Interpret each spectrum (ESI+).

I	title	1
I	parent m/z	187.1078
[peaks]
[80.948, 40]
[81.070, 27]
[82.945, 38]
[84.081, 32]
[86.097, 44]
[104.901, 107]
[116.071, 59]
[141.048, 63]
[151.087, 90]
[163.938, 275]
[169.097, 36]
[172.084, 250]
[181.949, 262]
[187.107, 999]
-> Ion formula probably C8H15N2O3+. Retention 0.6 min.

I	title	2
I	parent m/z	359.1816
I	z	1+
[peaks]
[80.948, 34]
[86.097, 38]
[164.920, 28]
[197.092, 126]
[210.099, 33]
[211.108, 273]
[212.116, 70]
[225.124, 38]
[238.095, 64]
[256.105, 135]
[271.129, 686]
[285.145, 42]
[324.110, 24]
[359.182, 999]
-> Tentative formulas, best first: C16H27N2O7+, score 0.29. By mass alone: 86.097 C5H12N+. Retention 0.7 min.

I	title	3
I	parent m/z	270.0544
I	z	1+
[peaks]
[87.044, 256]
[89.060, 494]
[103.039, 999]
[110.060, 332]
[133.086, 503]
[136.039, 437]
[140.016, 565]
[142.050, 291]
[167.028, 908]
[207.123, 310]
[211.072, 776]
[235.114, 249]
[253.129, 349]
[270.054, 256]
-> Ion formula probably C10H12N3O4S+. Retention 2.2 min.
Fragment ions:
- 270.054 C10H12N3O4S+ (precursor)
- 211.072 C9H11N2O4+ (loss of CHNS)
- 167.028 C7H7N2OS+
- 142.050 C6H8NO3+
- 140.016 C6H6NOS+
- 136.039 C7H6NO2+
- 110.060 C6H8NO+
- 103.039 C4H7O3+
- 89.060 C4H9O2+
- 87.044 C4H7O2+

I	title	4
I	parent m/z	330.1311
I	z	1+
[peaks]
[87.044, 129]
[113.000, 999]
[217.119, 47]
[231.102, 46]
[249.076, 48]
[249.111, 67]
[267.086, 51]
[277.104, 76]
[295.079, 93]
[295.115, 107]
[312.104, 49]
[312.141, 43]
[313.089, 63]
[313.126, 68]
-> Ion formula probably C16H21NNaO5+. This ion alone may not settle the call. Retention 2.4 min.
Fragment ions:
- 277.104 C13H18NaO5+ (loss of C3H3N)
- 249.111 C14H17O4+ (loss of C2H4NNaO)
- 249.076 C13H13O5+ (loss of C3H8NNa)
- 231.102 C14H15O3+ (loss of C2H6NNaO2)
- 87.044 C4H7O2+

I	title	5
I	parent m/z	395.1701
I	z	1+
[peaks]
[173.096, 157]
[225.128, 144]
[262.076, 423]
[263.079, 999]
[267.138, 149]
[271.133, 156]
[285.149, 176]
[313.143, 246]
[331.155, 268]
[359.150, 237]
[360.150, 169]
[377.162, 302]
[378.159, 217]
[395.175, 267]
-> Ion C20H27O8+, likely [M+H]+ of C20H26O8; structure open. Retention 4.9 min.
Fragment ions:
- 359.150 C20H23O6+ (loss of 2 H2O)
- 331.155 C19H23O5+ (loss of CH2O2 + H2O)
- 313.143 C19H21O4+ (loss of CH6O4)
- 285.149 C18H21O3+
- 271.133 C17H19O3+
- 267.138 C18H19O2+
- 225.128 C16H17O+
- 173.096 C12H13O+
Structure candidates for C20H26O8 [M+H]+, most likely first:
- Glaucarubolone, CC1=CC(=O)C(O)C2(C)C1CC1OC(=O)C(O)C3C(C)C(O)C4(O)OCC13C42 0.19
- Samaderine E, CC1=CC(=O)C(O)C2(C)C1CC1OC(=O)CC3(O)C4(C)OCC13C2C(O)C4O 0.16
- Ailantinol B, CC1=CC(=O)C(O)C2(C)C1CC1OC(=O)CC3C(C)(O)C(O)C4(O)OCC13C42 0.16
- something else 0.49

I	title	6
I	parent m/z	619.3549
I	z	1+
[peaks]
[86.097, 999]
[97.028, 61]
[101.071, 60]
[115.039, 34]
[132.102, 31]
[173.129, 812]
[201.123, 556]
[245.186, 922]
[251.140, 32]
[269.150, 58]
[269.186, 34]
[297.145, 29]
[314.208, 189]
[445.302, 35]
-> Tentative formulas, best first: C28H51N4O11+, score 0.66. Top candidate: [M+H]+ of C28H50N4O11. If C28H51N4O11+: fragments: 314.208 C15H28N3O4+, 269.150 C13H21N2O4+, 245.186 C12H25N2O3+, 201.123 C9H17N2O3+, 173.129 C8H17N2O2+, 101.071 C4H9N2O+, 97.028 C5H5O2+, 86.097 C5H12N+. Retention 5.8 min.

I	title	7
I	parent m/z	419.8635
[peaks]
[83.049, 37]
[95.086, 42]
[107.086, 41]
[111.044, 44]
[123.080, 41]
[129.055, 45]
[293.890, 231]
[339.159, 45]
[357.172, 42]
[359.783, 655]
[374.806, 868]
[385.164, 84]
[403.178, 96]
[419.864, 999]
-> Losses from the precursor: C2H7N to 374.806. By mass alone: 129.055 C6H9O3+, 111.044 C6H7O2+. Retention 6.2 min.

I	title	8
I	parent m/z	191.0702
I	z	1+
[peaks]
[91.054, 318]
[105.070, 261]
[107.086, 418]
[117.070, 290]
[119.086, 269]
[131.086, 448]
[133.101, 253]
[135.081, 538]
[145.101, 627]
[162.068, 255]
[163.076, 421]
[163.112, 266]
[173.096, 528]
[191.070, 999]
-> Ion formula probably C11H11O3+. Retention 6.9 min.
Fragment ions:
- 191.070 C11H11O3+ (precursor)
- 163.076 C10H11O2+ (loss of CO)
- 162.068 C10H10O2+•
- 135.081 C9H11O+ (loss of C2O2)
- 119.086 C9H11+ (loss of C2O3)
- 117.070 C9H9+ (loss of C2H2O3)
- 107.086 C8H11+ (loss of C3O3)
- 105.070 C8H9+ (loss of C3H2O3)
- 91.054 C7H7+

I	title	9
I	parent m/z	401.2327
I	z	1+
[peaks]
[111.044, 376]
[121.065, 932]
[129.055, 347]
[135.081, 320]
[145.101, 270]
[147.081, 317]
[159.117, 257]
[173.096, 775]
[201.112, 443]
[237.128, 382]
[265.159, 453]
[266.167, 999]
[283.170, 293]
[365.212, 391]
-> Ion C24H33O5+, likely [M+H]+ of C24H32O5; structure open. Class: Steroids and steroid derivatives. Retention 7.0 min.
Fragment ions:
- 365.212 C24H29O3+ (loss of 2 H2O)
- 283.170 C19H23O2+
- 266.167 C19H22O+•
- 265.159 C19H21O+
- 237.128 C17H17O+
- 201.112 C10H17O4+
- 173.096 C12H13O+
- 159.117 C12H15+
- 147.081 C10H11O+
- 145.101 C11H13+
- 135.081 C9H11O+
- 129.055 C6H9O3+
- 121.065 C8H9O+
- 111.044 C6H7O2+

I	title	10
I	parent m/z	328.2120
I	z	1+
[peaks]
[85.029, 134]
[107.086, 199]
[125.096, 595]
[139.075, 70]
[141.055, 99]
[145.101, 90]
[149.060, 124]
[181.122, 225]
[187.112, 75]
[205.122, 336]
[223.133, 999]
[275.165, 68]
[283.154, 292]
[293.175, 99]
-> Ion C17H30NO5+, likely [M+NH4]+ of C17H26O5; structure open. Retention 8.1 min.
Fragment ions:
- 293.175 C17H25O4+ (loss of H2O + NH3)
- 283.154 C15H23O5+ (loss of C2H7N)
- 275.165 C17H23O3+ (loss of 2 H2O + NH3)
- 223.133 C13H19O3+
- 181.122 C11H17O2+
- 149.060 C9H9O2+
- 145.101 C11H13+
- 141.055 C7H9O3+
- 139.075 C8H11O2+
- 125.096 C8H13O+
- 107.086 C8H11+
- 85.029 C4H5O2+

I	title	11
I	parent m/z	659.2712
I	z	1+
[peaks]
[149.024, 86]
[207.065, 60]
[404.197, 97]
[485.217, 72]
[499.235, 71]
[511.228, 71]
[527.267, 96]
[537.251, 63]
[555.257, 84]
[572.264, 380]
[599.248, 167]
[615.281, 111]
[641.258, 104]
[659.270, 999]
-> Ion formula probably C35H39N4O9+. Retention 9.6 min.
Fragment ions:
- 659.270 C35H39N4O9+ (precursor)
- 615.281 C34H39N4O7+ (loss of CO2)
- 599.248 C33H35N4O7+ (loss of C2H4O2)
- 572.264 C34H38NO7+ (loss of CHN3O2)
- 499.235 C29H31N4O4+
- 404.197 C24H26N3O3+
- 207.065 C11H11O4+
- 149.024 C8H5O3+

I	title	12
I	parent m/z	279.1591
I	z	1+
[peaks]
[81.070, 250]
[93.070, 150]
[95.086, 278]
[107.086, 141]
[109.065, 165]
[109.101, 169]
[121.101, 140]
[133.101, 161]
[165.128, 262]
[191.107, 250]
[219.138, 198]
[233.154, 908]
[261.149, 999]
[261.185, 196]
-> Ion formula probably C14H24NaO4+. Retention 10.1 min.
Fragment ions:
- 219.138 C14H19O2+ (loss of H5NaO2)
- 191.107 C12H15O2+ (loss of C2H9NaO2)
- 165.128 C11H17O+
- 133.101 C10H13+
- 121.101 C9H13+
- 109.101 C8H13+
- 109.065 C7H9O+
- 107.086 C8H11+
- 95.086 C7H11+
- 93.070 C7H9+
- 81.070 C6H9+

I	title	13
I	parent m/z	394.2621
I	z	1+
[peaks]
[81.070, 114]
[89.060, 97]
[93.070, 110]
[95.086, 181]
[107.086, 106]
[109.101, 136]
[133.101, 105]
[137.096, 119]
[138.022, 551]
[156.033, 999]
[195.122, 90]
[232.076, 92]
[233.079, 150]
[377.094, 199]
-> Ion formula probably C19H40NO5S+. Retention 10.6 min.
Fragment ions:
- 195.122 C8H19O5+
- 156.033 C3H10NO4S+
- 138.022 C3H8NO3S+
- 137.096 C9H13O+
- 133.101 C10H13+
- 109.101 C8H13+
- 107.086 C8H11+
- 95.086 C7H11+
- 93.070 C7H9+
- 81.070 C6H9+

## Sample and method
Source given for the study: environmental samples
MS platform: Q Exactive
Study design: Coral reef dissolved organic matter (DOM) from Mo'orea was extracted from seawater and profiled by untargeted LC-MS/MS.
Method: Q Exactive LC-MS/MS, PPL extract
Material: seawater DOM (PPL extract)
Setting: coral reef, Mo'orea
Project: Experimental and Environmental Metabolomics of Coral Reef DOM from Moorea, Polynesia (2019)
